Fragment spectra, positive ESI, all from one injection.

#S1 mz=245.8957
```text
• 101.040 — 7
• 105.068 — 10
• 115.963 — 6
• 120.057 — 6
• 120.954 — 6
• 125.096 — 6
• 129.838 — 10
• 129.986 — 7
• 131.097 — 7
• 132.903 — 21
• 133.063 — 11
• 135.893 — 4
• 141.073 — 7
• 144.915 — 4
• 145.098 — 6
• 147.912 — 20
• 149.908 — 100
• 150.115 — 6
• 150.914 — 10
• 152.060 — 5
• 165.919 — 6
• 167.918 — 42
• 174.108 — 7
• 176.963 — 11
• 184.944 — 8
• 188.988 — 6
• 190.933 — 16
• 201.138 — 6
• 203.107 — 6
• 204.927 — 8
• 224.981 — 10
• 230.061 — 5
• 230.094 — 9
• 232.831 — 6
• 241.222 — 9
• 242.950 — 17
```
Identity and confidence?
Likely inorganic or metal-containing ion. A better scan would help confirm this. Confidence 0.78. Eluted at 5.0 min. Energy setting: 15.

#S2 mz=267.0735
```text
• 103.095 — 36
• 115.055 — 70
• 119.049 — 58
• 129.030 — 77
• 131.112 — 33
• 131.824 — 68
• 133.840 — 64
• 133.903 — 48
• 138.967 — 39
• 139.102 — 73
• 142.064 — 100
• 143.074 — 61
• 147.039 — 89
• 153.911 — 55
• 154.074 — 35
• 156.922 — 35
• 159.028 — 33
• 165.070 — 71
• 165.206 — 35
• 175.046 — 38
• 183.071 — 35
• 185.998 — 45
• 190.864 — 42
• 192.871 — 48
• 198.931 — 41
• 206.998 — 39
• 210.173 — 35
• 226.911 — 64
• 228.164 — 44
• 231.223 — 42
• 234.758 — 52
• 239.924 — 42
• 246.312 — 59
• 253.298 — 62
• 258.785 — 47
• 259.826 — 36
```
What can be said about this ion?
Tentative composition C13H12N2NaO3+. A better scan would help confirm this. Much of the strong signal is not assigned to this ion. Eluted at 5.4 min. Energy setting: 15.

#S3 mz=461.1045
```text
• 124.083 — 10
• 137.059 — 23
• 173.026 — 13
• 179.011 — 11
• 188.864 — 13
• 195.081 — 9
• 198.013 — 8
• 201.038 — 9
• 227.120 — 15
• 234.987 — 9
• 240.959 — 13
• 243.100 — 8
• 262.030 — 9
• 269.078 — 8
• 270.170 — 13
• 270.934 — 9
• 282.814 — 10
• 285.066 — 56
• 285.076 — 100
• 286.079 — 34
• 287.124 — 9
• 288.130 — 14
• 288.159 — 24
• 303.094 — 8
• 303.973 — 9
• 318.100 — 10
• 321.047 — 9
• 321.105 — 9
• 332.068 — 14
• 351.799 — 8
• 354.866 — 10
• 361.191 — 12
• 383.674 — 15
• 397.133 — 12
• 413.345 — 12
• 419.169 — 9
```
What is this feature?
Tentative composition C22H21O11+. A better scan would help confirm this. Much of the strong signal is not assigned to this ion. Eluted at 4.9 min. Energy setting: 15.

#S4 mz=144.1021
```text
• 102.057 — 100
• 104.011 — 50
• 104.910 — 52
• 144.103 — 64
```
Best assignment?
Tentative composition C7H14NO2+. A better scan would help confirm this. Much of the strong signal is not assigned to this ion. The spectrum may be mixed. Eluted at 5.4 min. Energy setting: 15.

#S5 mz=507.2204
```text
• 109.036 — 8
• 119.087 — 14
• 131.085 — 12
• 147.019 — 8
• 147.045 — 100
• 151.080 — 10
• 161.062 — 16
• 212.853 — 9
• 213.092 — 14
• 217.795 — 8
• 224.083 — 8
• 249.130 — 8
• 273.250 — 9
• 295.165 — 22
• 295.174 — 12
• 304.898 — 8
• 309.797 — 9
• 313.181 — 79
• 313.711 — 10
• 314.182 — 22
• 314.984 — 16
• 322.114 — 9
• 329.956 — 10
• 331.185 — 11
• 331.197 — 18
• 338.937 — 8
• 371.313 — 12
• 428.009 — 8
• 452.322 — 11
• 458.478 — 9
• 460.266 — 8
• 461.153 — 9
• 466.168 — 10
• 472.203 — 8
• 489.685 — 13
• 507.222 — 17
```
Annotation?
Tentative composition C26H35O10+. This ion alone may not settle the call. Confidence 0.65. Eluted at 5.2 min. Energy setting: 15.
Peaks: 119.087 C9H11+; 131.085 C10H11+; 147.045 C9H7O2+; 213.092 C14H13O2+; 249.130 C18H17O+; 295.174 C13H27O7+; 313.181 C20H25O3+ loss of C6H10O7; 507.222 precursor

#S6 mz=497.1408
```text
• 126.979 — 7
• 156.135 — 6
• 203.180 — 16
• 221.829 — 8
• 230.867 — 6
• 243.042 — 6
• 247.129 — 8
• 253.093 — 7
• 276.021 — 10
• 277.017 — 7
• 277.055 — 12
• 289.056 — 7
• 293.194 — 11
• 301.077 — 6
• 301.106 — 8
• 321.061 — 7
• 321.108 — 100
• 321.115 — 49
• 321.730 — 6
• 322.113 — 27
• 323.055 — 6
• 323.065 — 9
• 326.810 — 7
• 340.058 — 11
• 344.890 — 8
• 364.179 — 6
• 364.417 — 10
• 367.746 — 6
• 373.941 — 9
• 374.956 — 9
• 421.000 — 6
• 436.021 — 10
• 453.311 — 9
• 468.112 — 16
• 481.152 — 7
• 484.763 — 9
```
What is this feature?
Tentative composition C24H26NaO10+. Eluted at 5.1 min. Energy setting: 15.

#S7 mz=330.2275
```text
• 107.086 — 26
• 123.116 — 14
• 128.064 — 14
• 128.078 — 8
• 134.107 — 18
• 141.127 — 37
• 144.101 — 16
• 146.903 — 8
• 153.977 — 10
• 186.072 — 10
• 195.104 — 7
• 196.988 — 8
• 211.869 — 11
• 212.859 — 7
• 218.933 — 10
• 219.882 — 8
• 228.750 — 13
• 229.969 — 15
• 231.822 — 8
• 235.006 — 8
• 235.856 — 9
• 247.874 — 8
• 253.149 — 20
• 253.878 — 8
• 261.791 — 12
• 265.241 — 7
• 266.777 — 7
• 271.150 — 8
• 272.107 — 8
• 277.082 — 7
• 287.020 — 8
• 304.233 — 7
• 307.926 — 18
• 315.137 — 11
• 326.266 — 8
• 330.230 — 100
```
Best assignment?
Tentative composition C17H32NO5+. Eluted at 5.0 min. Energy setting: 15.

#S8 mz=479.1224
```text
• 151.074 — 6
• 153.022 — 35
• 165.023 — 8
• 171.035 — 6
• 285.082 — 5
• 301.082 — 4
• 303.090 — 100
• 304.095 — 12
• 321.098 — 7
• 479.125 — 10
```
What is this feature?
Composition C22H23O12+; not identified further. A better scan would help confirm this. Eluted at 5.2 min. Energy setting: 15.

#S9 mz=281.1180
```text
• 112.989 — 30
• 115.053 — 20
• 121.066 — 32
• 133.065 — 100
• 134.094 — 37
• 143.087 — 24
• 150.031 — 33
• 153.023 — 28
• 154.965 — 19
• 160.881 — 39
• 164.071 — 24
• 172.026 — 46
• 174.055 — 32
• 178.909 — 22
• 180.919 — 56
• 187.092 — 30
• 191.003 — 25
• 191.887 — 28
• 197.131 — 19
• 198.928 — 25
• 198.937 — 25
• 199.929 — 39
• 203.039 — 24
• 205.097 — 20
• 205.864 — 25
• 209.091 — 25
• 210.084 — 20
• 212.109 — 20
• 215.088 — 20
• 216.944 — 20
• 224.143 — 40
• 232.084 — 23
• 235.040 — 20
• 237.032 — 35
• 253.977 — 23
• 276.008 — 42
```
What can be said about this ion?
Composition C18H17O3+; not identified further. A better scan would help confirm this. Much of the strong signal is not assigned to this ion. Eluted at 5.1 min. Energy setting: 15.

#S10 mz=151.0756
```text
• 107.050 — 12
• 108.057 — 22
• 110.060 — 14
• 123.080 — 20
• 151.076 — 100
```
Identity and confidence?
Likely formula C9H10O2 ([M+H]+, ion C9H11O2+). Confidence 0.85. Eluted at 5.2 min. Energy setting: 15.
Peaks: 107.050 C7H7O+ loss of C2H4O; 123.080 C8H11O+ loss of CO; 151.076 precursor

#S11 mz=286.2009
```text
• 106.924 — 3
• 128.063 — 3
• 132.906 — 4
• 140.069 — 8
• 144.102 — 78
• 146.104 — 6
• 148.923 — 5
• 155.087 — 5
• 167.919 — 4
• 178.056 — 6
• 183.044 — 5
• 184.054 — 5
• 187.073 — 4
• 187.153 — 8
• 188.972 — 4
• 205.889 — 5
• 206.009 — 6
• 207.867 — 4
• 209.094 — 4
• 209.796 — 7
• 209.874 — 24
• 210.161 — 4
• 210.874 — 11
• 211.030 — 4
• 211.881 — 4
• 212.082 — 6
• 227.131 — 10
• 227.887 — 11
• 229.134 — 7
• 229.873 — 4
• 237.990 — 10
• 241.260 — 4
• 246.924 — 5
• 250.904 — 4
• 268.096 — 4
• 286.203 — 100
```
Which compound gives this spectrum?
Tentative composition C15H28NO4+. Confidence 0.60. Eluted at 4.8 min. Energy setting: 15.
Peaks: 144.102 C7H14NO2+ loss of C8H14O2; 155.087 C12H11+ loss of C3H17NO4; 286.203 precursor

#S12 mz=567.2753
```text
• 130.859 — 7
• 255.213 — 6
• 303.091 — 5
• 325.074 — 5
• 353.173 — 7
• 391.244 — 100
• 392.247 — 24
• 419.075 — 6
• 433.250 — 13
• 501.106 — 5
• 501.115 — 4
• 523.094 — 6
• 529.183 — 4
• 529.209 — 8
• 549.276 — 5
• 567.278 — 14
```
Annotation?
Likely formula C27H44O11 ([M+Na]+, ion C27H44NaO11+). A better scan would help confirm this. Confidence 0.84. Eluted at 5.2 min. Energy setting: 15.
Peaks: 303.091 C9H19O11+; 325.074 C9H18NaO11+; 391.244 C21H36NaO5+ loss of C6H8O6; 567.278 precursor

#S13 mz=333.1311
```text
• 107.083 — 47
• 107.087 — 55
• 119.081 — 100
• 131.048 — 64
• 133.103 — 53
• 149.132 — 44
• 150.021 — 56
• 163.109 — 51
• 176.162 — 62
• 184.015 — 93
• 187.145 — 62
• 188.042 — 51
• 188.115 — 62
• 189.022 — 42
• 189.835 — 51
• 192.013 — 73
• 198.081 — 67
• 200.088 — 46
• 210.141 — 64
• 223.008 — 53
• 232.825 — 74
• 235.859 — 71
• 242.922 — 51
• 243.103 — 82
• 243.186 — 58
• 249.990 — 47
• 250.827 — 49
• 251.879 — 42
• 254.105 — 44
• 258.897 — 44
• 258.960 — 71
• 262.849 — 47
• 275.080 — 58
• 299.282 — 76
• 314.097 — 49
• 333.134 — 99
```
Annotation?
Composition C16H22NaO6+; not identified further. This ion alone may not settle the call. Much of the strong signal is not assigned to this ion. Eluted at 4.9 min. Energy setting: 15.

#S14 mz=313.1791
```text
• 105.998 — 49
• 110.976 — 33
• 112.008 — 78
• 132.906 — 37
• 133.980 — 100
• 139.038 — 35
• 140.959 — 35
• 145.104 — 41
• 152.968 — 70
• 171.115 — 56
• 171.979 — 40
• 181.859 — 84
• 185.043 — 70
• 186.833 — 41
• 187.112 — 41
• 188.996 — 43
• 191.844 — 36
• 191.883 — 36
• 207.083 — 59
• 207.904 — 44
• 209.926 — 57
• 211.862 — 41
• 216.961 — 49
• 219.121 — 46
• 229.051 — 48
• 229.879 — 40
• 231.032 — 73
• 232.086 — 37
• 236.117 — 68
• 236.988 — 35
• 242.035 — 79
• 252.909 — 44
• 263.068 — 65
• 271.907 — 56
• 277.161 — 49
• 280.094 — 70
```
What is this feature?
Tentative composition C20H25O3+. The call may need more than this one scan. Much of the strong signal is not assigned to this ion. Eluted at 5.3 min. Energy setting: 15.

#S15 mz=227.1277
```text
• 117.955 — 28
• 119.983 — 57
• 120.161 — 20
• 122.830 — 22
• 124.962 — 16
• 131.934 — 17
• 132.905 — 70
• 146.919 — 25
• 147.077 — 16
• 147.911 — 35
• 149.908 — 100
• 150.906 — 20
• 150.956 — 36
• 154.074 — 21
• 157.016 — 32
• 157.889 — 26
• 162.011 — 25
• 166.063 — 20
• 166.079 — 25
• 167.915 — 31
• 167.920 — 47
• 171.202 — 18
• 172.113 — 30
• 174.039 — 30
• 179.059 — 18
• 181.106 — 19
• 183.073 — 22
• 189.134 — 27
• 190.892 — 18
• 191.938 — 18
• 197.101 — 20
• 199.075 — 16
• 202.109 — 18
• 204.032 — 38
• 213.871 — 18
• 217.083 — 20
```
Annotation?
Tentative composition C12H19O4+. A better scan would help confirm this. Much of the strong signal is not assigned to this ion. Eluted at 4.8 min. Energy setting: 15.

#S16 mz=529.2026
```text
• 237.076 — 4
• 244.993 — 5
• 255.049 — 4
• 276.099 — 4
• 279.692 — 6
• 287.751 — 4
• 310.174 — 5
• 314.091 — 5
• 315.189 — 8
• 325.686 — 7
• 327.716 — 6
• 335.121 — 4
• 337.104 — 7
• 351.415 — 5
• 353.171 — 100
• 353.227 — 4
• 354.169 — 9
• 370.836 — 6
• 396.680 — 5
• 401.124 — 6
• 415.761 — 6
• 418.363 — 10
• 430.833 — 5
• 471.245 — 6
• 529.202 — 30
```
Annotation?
Tentative composition C26H34NaO10+. A better scan would help confirm this. Confidence 0.78. Eluted at 5.3 min. Energy setting: 15.
Peaks: 237.076 C12H13O5+; 244.993 C8H5O9+; 337.104 C18H18NaO5+ loss of C8H16O5; 353.171 C20H26NaO4+ loss of C6H8O6; 529.202 precursor

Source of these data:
Instrument: Waters SYNAPT G2-S
